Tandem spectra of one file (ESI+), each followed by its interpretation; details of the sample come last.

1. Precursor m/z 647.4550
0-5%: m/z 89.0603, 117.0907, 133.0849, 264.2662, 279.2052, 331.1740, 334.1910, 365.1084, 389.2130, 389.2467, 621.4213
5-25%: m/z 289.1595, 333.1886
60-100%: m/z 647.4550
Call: Low-mass fragments fit 89.0603 C4H9O2+. Formula: undetermined. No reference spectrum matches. tR 10.1 min.

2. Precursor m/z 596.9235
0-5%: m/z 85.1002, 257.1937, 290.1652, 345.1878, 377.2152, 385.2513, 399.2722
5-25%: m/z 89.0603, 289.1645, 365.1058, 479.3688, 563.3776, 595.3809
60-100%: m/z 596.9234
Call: Low-mass fragments fit 89.0603 C4H9O2+, 85.1002 C6H13+. Possible markers: 89.0603 (polyethylene glycol unit). Formula: undetermined. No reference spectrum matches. tR 10.1 min.

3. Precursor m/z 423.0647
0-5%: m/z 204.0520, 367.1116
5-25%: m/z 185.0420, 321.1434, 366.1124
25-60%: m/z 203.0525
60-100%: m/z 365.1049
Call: Formula candidates: C14H21ClNaO11+ (score 0.12, explains 73%). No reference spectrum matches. tR 10.2 min.

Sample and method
Source given for the study: food metagenome
Mass spectrometer: maXis
Study design: Untargeted LC-MS/MS metabolomics of simple and complex foods extracted in ethanol, part of a global food survey (plate 1). Samples were run at different dilutions alongside solvent blanks and standard mixes.
Preparation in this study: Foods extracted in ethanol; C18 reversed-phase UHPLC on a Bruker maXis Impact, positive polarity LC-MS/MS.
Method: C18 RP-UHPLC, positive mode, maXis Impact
Material: food
Dose: 1x dilution
Extract: ethanol
Title: FOOD Project - Plate 1
Keywords: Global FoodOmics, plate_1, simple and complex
